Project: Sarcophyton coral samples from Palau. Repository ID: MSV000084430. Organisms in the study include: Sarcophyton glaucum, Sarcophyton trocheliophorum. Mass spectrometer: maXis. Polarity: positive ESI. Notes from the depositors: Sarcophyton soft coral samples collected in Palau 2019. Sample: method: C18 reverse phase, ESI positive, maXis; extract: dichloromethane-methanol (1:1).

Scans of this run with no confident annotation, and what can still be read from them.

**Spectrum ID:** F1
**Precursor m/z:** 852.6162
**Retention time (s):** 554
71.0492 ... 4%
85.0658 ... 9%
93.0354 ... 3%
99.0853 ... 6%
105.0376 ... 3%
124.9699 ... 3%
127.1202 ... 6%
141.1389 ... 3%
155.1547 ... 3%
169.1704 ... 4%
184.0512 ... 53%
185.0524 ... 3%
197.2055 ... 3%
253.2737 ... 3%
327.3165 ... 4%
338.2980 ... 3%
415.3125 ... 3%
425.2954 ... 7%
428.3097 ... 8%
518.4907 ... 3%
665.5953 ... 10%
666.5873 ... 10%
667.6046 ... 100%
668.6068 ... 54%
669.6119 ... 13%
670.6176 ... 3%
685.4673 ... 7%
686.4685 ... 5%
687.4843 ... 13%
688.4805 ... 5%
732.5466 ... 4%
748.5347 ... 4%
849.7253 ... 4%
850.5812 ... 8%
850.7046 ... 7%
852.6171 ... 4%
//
Ion formula probably C48H87NO9P+. Estimated probability 0.52.
Peak formulas, by exact mass: 667.6046 C45H79O3+ | 852.6171 precursor

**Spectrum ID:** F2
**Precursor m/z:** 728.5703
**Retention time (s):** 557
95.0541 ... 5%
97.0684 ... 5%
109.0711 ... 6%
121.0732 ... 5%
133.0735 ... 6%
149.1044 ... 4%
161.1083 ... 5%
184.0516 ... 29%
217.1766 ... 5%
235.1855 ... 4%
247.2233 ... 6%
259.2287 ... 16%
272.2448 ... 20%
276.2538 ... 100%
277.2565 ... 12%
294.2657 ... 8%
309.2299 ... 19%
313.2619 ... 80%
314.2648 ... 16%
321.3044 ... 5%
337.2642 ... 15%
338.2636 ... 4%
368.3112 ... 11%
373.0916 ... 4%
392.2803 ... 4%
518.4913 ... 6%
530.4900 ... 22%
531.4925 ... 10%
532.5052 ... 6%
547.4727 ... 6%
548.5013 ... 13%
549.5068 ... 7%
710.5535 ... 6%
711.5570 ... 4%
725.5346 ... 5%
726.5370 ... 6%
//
Likely the lipid HexCer 35:2;O3 (C41H77NO9, [M+H]+). Estimated probability 0.77.
Peak formulas, by exact mass: 184.0516 C12H8O2+• | 259.2287 C18H29N+• | 276.2538 C15H34NO3+ | 309.2299 C18H31NO3+• | 392.2803 C23H38NO4+ | 518.4913 C34H64NO2+ | 547.4727 C35H63O4+

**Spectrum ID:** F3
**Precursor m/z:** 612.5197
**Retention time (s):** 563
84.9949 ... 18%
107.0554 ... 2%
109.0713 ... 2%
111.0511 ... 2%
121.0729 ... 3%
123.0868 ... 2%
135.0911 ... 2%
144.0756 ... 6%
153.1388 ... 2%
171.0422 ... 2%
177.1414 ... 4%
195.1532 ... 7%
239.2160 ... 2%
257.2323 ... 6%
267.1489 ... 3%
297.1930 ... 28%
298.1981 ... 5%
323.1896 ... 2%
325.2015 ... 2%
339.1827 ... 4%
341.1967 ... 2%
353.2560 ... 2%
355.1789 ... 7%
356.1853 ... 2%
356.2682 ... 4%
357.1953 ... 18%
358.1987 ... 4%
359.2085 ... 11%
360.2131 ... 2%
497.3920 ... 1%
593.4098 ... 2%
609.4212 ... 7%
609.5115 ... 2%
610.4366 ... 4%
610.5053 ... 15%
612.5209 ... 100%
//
By mass alone: 153.1388 C9H17N2+, 135.0911 C8H11N2+.

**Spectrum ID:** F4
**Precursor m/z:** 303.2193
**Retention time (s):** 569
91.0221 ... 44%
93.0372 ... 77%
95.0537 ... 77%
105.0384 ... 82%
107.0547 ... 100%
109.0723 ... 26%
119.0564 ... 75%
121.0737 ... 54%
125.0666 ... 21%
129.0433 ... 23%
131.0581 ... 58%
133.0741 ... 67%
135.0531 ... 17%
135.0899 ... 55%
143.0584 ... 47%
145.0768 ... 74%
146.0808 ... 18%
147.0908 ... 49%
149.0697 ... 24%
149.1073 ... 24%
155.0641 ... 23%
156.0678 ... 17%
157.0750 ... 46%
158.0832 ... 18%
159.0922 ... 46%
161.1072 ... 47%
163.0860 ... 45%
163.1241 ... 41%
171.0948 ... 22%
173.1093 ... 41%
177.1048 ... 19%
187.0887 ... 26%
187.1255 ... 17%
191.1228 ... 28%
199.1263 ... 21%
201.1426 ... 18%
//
By mass alone: 161.1072 C10H13N2+, 159.0922 C10H11N2+, 149.1073 C9H13N2+. Possible markers: 159.0922 (tryptophan immonium).

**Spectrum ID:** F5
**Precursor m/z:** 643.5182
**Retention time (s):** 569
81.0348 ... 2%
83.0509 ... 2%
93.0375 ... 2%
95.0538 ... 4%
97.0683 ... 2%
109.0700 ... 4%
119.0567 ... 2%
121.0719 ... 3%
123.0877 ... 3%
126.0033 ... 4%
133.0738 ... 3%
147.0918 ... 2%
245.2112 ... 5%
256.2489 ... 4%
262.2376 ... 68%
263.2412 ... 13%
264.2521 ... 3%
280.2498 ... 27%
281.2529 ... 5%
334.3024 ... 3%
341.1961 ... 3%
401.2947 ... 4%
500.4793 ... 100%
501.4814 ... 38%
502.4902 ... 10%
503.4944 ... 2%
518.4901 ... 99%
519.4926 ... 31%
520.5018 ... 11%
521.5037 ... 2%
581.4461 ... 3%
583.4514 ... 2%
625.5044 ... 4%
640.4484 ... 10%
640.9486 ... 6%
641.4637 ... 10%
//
Ion formula probably C36H72N2O5P+. This ion alone may not settle the call.

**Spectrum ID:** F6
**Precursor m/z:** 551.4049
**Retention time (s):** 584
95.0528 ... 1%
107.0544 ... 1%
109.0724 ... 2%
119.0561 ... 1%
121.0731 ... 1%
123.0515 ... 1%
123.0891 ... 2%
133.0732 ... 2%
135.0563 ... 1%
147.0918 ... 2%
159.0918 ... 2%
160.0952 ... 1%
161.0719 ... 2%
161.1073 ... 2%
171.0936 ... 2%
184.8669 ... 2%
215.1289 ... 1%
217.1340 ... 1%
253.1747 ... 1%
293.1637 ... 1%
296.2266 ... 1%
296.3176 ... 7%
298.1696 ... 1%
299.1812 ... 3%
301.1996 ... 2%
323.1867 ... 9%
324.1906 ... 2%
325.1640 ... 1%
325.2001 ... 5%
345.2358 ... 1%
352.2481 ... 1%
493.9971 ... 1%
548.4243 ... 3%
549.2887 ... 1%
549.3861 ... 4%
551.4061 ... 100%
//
By mass alone: 161.1073 C10H13N2+, 159.0918 C10H11N2+. Possible markers: 159.0918 (tryptophan immonium).

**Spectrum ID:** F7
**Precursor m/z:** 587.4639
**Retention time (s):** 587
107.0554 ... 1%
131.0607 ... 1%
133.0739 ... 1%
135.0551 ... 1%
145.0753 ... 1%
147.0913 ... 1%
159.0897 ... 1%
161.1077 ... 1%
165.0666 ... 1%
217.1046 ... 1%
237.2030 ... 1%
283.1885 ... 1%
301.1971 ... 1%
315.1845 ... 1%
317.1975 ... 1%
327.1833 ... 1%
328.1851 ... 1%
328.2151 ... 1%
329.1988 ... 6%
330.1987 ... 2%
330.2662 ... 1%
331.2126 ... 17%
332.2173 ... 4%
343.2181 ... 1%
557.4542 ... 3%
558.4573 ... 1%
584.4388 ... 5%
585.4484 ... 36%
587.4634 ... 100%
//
Tentative formulas, best first: C32H63N2O7+ (62% of fragment height).

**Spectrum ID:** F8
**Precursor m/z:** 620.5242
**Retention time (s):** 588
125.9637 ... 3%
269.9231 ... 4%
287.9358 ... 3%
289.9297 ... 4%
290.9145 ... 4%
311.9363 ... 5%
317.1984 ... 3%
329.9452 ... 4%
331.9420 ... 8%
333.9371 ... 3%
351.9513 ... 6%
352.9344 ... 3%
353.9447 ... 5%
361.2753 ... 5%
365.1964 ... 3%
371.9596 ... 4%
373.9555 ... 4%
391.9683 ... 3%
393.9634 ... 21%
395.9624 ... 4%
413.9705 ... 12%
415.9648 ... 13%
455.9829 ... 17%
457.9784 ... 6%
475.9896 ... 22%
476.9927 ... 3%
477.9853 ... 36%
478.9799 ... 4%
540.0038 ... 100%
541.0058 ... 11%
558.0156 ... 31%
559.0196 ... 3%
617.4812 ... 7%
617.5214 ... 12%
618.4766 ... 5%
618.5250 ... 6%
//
Reads as inorganic or metal-containing ion. Estimated probability 0.80.
